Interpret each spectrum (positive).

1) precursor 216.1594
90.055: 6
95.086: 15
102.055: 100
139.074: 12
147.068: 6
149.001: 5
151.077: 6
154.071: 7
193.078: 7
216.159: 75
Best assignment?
Likely formula C11H21NO3 ([M+H]+, ion C11H22NO3+). It comes off at 2.2 min.
Peak assignments: m/z 90.055 C3H8NO2+; m/z 102.055 C4H8NO2+; m/z 139.074 C8H11O2+ (loss of C3H11NO); m/z 216.159 C11H22NO3+ (precursor)

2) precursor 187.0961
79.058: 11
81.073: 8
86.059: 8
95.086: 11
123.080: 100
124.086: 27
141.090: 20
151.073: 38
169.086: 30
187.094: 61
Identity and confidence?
Likely formula C9H14O4 ([M+H]+, ion C9H15O4+). It comes off at 2.2 min.
Peak assignments: m/z 95.086 C7H11+ (loss of C2H4O4); m/z 123.080 C8H11O+ (loss of CH2O2 + H2O); m/z 141.090 C8H13O2+ (loss of CH2O2); m/z 169.086 C9H13O3+ (loss of H2O); m/z 187.094 C9H15O4+ (precursor)

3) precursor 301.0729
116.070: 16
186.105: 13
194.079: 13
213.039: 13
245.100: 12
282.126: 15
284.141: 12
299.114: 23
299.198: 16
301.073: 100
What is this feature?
Tentative composition C16H14ClN2O2+. This scan alone may not settle the call. It comes off at 2.2 min.

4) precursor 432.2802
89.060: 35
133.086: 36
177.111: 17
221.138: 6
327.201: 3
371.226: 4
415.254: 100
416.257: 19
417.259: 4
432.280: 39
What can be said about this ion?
[M+NH4]+ of C18H38O10, probably Nonaethylene glycol, OCCOCCOCCOCCOCCOCCOCCOCCOCCO. Likely class: Organooxygen compounds. It comes off at 2.4 min.
Chance of each structure for C18H38O10 [M+NH4]+: Nonaethylene glycol, OCCOCCOCCOCCOCCOCCOCCOCCOCCO: 87%; something else: 13%
Peak assignments: m/z 89.060 C4H9O2+; m/z 133.086 C6H13O3+; m/z 177.111 C8H17O4+; m/z 221.138 C10H21O5+; m/z 415.254 C18H39O10+ (loss of NH3); m/z 432.280 C18H42NO10+ (precursor)

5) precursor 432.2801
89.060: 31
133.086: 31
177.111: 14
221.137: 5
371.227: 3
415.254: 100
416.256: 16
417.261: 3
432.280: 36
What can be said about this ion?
[M+NH4]+ of C18H38O10, probably Nonaethylene glycol, OCCOCCOCCOCCOCCOCCOCCOCCOCCO. Likely class: Organooxygen compounds. It comes off at 2.5 min.
Chance of each structure for C18H38O10 [M+NH4]+: Nonaethylene glycol, OCCOCCOCCOCCOCCOCCOCCOCCOCCO: 87%; something else: 13%
Peak assignments: m/z 89.060 C4H9O2+; m/z 133.086 C6H13O3+; m/z 177.111 C8H17O4+; m/z 221.137 C10H21O5+; m/z 415.254 C18H39O10+ (loss of NH3); m/z 432.280 C18H42NO10+ (precursor)

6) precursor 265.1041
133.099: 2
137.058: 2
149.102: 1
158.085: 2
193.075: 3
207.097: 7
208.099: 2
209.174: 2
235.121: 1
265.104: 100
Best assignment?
Tentative composition C12H18NaO5+. This scan alone may not settle the call. It comes off at 2.5 min.

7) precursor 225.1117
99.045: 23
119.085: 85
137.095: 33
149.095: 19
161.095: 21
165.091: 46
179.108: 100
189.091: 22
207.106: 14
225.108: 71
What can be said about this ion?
Neutral losses: C2H4O2 to 165.091, CH2O2 + H2O to 161.095. Low-mass fragments fit 165.091 C10H13O2+, 119.085 C9H11+. No confident formula. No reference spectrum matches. It comes off at 2.5 min.

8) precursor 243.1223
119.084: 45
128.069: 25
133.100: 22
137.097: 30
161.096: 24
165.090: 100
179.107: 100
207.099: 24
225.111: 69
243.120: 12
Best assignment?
Likely formula C12H18O5 ([M+H]+, ion C12H19O5+). It comes off at 2.5 min.
Chance of each structure for C12H18O5 [M+H]+: O=C(O)CCC12CCCCC1(O)OC(=O)CC2: 10%; O=C(O)CCC1(CCC(=O)O)CCCCC1=O: 9%; O=C(O)CCCCC1C(=O)CCC1CC(=O)O (in silico): 7%; CC1CCC(CC(=O)O)C(CCC(=O)O)C1=O: 5%; 3-[3-(2-carboxyethyl)-2-oxocyclohexyl]propanoic acid, O=C(O)CCC1CCCC(CCC(=O)O)C1=O: 4%; something else: 65%
Peak assignments: m/z 119.084 C9H11+; m/z 133.100 C10H13+; m/z 161.096 C11H13O+ (loss of CH6O4); m/z 165.090 C10H13O2+ (loss of C2H6O3); m/z 225.111 C12H17O4+ (loss of H2O); m/z 243.120 C12H19O5+ (precursor)

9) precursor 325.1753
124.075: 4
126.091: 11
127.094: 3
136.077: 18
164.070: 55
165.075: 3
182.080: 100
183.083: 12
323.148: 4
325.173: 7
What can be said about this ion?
Tentative composition C16H25N2O5+. This scan alone may not settle the call. It comes off at 2.6 min.
Peak assignments: m/z 124.075 C7H10NO+; m/z 126.091 C7H12NO+; m/z 164.070 C9H10NO2+; m/z 182.080 C9H12NO3+; m/z 325.173 C16H25N2O5+ (precursor)

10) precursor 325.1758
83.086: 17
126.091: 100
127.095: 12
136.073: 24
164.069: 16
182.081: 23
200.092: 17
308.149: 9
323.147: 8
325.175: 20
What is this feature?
Tentative composition C16H25N2O5+. It comes off at 2.7 min.
Peak assignments: m/z 83.086 C6H11+; m/z 126.091 C7H12NO+; m/z 182.081 C9H12NO3+; m/z 200.092 C9H14NO4+; m/z 308.149 C16H22NO5+ (loss of NH3); m/z 325.175 C16H25N2O5+ (precursor)

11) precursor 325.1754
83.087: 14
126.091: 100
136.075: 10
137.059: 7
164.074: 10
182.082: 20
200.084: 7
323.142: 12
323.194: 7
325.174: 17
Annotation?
Likely formula C16H24N2O5 ([M+H]+, ion C16H25N2O5+). This scan alone may not settle the call. It comes off at 2.7 min.
Peak assignments: m/z 126.091 C7H12NO+; m/z 136.075 C8H10NO+; m/z 137.059 C8H9O2+; m/z 325.174 C16H25N2O5+ (precursor)

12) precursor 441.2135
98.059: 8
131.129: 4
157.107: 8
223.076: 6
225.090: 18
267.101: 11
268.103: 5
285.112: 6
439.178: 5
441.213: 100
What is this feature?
Low-mass fragments fit 157.107 C6H13N4O+, 131.129 C5H15N4+. No confident formula. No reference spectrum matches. It comes off at 2.8 min.

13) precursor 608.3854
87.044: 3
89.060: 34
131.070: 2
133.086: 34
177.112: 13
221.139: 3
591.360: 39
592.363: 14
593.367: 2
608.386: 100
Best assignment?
[M+NH4]+ of C26H54O14, probably HO-PEG13-OH, OCCOCCOCCOCCOCCOCCOCCOCCOCCOCCOCCOCCOCCO. Likely class: Organooxygen compounds. It comes off at 2.8 min.
Chance of each structure for C26H54O14 [M+NH4]+: HO-PEG13-OH, OCCOCCOCCOCCOCCOCCOCCOCCOCCOCCOCCOCCOCCO: 86%; something else: 14%
Peak assignments: m/z 87.044 C4H7O2+; m/z 89.060 C4H9O2+; m/z 131.070 C6H11O3+; m/z 133.086 C6H13O3+; m/z 177.112 C8H17O4+; m/z 221.139 C10H21O5+; m/z 591.360 C26H55O14+ (loss of NH3); m/z 608.386 C26H58NO14+ (precursor)

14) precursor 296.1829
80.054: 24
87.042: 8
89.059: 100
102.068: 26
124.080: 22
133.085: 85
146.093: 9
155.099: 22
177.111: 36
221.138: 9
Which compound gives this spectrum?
Low-mass fragments fit 133.085 C6H13O3+, 89.059 C4H9O2+. Often a marker: 133.085 (polyethylene glycol unit), 89.059 (polyethylene glycol unit); isomers are possible. No confident formula. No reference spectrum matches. It comes off at 2.8 min.

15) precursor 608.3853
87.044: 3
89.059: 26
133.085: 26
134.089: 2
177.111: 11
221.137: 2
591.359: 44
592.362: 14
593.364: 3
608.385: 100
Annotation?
[M+NH4]+ of C26H54O14, probably HO-PEG13-OH, OCCOCCOCCOCCOCCOCCOCCOCCOCCOCCOCCOCCOCCO. Likely class: Organooxygen compounds. It comes off at 2.8 min.
Chance of each structure for C26H54O14 [M+NH4]+: HO-PEG13-OH, OCCOCCOCCOCCOCCOCCOCCOCCOCCOCCOCCOCCOCCO: 86%; something else: 14%
Peak assignments: m/z 87.044 C4H7O2+; m/z 89.059 C4H9O2+; m/z 133.085 C6H13O3+; m/z 177.111 C8H17O4+; m/z 221.137 C10H21O5+; m/z 591.359 C26H55O14+ (loss of NH3); m/z 608.385 C26H58NO14+ (precursor)

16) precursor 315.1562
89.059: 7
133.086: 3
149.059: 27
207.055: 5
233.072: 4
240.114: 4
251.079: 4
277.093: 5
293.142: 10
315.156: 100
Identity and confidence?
Low-mass fragments fit 133.086 C6H13O3+, 89.059 C4H9O2+. Often a marker: 89.059 (polyethylene glycol unit); isomers are possible. No confident formula. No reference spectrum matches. It comes off at 2.8 min.

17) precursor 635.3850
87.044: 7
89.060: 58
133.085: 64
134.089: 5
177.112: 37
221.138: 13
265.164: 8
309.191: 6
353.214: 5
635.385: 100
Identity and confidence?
[M+H]+ of C28H58O15; best candidate, uncertain: HO-PEG14-OH, OCCOCCOCCOCCOCCOCCOCCOCCOCCOCCOCCOCCOCCOCCO. Likely class: Organooxygen compounds. It comes off at 2.9 min.
Chance of each structure for C28H58O15 [M+H]+: HO-PEG14-OH, OCCOCCOCCOCCOCCOCCOCCOCCOCCOCCOCCOCCOCCOCCO: 68%; something else: 32%
Peak assignments: m/z 87.044 C4H7O2+; m/z 89.060 C4H9O2+; m/z 133.085 C6H13O3+; m/z 177.112 C8H17O4+; m/z 221.138 C10H21O5+; m/z 265.164 C12H25O6+; m/z 309.191 C14H29O7+; m/z 353.214 C16H33O8+; m/z 635.385 C28H59O15+ (precursor)

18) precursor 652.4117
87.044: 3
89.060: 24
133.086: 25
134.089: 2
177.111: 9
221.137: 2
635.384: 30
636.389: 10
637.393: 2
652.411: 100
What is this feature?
[M+NH4]+ of C28H58O15, probably HO-PEG14-OH, OCCOCCOCCOCCOCCOCCOCCOCCOCCOCCOCCOCCOCCOCCO. Likely class: Organooxygen compounds. It comes off at 2.9 min.
Chance of each structure for C28H58O15 [M+NH4]+: HO-PEG14-OH, OCCOCCOCCOCCOCCOCCOCCOCCOCCOCCOCCOCCOCCOCCO: 83%; something else: 17%
Peak assignments: m/z 87.044 C4H7O2+; m/z 89.060 C4H9O2+; m/z 133.086 C6H13O3+; m/z 177.111 C8H17O4+; m/z 221.137 C10H21O5+; m/z 635.384 C28H59O15+ (loss of NH3); m/z 652.411 C28H62NO15+ (precursor)

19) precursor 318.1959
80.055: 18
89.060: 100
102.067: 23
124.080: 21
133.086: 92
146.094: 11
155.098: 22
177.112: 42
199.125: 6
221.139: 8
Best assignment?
Low-mass fragments fit 89.060 C4H9O2+. Often a marker: 89.060 (polyethylene glycol unit); isomers are possible. No confident formula. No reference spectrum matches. It comes off at 2.9 min.

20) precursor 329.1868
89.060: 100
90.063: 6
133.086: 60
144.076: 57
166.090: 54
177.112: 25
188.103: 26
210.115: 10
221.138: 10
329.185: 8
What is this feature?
Low-mass fragments fit 133.086 C6H13O3+, 89.060 C4H9O2+. Often a marker: 133.086 (polyethylene glycol unit), 89.060 (polyethylene glycol unit); isomers are possible. No confident formula. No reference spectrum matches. It comes off at 2.9 min.

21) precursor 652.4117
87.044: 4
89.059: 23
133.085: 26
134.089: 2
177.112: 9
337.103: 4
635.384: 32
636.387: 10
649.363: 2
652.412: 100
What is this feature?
[M+NH4]+ of C28H58O15, probably HO-PEG14-OH, OCCOCCOCCOCCOCCOCCOCCOCCOCCOCCOCCOCCOCCOCCO. Likely class: Organooxygen compounds. It comes off at 2.9 min.
Chance of each structure for C28H58O15 [M+NH4]+: HO-PEG14-OH, OCCOCCOCCOCCOCCOCCOCCOCCOCCOCCOCCOCCOCCOCCO: 85%; something else: 15%
Peak assignments: m/z 87.044 C4H7O2+; m/z 89.059 C4H9O2+; m/z 133.085 C6H13O3+; m/z 177.112 C8H17O4+; m/z 635.384 C28H59O15+ (loss of NH3); m/z 652.412 C28H62NO15+ (precursor)

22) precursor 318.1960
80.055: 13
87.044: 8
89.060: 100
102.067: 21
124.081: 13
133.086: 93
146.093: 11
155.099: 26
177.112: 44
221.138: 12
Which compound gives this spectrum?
Low-mass fragments fit 89.060 C4H9O2+, 87.044 C4H7O2+. Often a marker: 89.060 (polyethylene glycol unit); isomers are possible. No confident formula. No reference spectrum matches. It comes off at 2.9 min.

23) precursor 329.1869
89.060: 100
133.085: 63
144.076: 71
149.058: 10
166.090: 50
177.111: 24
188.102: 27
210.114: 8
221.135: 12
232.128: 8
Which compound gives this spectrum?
Low-mass fragments fit 89.060 C4H9O2+. Often a marker: 89.060 (polyethylene glycol unit); isomers are possible. No confident formula. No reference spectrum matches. It comes off at 2.9 min.

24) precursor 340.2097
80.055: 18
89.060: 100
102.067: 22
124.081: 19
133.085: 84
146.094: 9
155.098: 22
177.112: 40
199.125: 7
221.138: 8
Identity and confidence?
Low-mass fragments fit 133.085 C6H13O3+, 89.060 C4H9O2+. Often a marker: 133.085 (polyethylene glycol unit), 89.060 (polyethylene glycol unit); isomers are possible. No confident formula. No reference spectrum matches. It comes off at 2.9 min.

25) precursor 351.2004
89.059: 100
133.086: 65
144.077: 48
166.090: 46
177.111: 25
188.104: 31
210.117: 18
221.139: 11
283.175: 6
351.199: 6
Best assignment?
Low-mass fragments fit 133.086 C6H13O3+, 89.059 C4H9O2+. Often a marker: 133.086 (polyethylene glycol unit), 89.059 (polyethylene glycol unit); isomers are possible. Tentative formulas, best first: C16H31O8+ 0.46. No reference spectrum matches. It comes off at 2.9 min.

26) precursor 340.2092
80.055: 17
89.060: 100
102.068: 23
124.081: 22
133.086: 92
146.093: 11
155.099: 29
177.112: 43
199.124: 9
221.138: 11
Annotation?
Low-mass fragments fit 133.086 C6H13O3+, 89.060 C4H9O2+. Often a marker: 133.086 (polyethylene glycol unit), 89.060 (polyethylene glycol unit); isomers are possible. No confident formula. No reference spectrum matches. It comes off at 2.9 min.

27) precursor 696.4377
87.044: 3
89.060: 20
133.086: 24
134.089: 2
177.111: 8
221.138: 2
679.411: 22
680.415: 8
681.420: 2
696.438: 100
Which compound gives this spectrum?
[M+NH4]+ of C30H62O16, probably HO-PEG15-OH, OCCOCCOCCOCCOCCOCCOCCOCCOCCOCCOCCOCCOCCOCCOCCO. Likely class: Organooxygen compounds. It comes off at 2.9 min.
Chance of each structure for C30H62O16 [M+NH4]+: HO-PEG15-OH, OCCOCCOCCOCCOCCOCCOCCOCCOCCOCCOCCOCCOCCOCCOCCO: 76%; something else: 24%
Peak assignments: m/z 87.044 C4H7O2+; m/z 89.060 C4H9O2+; m/z 133.086 C6H13O3+; m/z 177.111 C8H17O4+; m/z 221.138 C10H21O5+; m/z 679.411 C30H63O16+ (loss of NH3); m/z 696.438 C30H66NO16+ (precursor)

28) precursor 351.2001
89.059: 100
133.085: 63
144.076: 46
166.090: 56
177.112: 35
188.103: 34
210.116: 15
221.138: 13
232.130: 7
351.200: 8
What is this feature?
Low-mass fragments fit 144.076 C5H10N3O2+, 89.059 C4H9O2+. Often a marker: 89.059 (polyethylene glycol unit); isomers are possible. No confident formula. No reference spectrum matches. It comes off at 2.9 min.

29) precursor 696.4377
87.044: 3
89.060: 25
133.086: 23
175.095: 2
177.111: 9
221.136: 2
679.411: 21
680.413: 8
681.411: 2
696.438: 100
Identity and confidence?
[M+NH4]+ of C30H62O16, probably HO-PEG15-OH, OCCOCCOCCOCCOCCOCCOCCOCCOCCOCCOCCOCCOCCOCCOCCO. Likely class: Organooxygen compounds. It comes off at 3.0 min.
Chance of each structure for C30H62O16 [M+NH4]+: HO-PEG15-OH, OCCOCCOCCOCCOCCOCCOCCOCCOCCOCCOCCOCCOCCOCCOCCO: 76%; something else: 24%
Peak assignments: m/z 87.044 C4H7O2+; m/z 89.060 C4H9O2+; m/z 133.086 C6H13O3+; m/z 175.095 C8H15O4+; m/z 177.111 C8H17O4+; m/z 679.411 C30H63O16+ (loss of NH3); m/z 696.438 C30H66NO16+ (precursor)

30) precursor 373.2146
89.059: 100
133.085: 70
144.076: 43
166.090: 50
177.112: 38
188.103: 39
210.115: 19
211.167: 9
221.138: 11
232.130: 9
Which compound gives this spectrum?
Reads as magnesium adduct ion (MgC11H33N4O8+). It comes off at 3.0 min.

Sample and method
Organism or sample type: Homo sapiens
Mass spectrometer: maXis
Material: feces
Dataset: Danone fermentation study
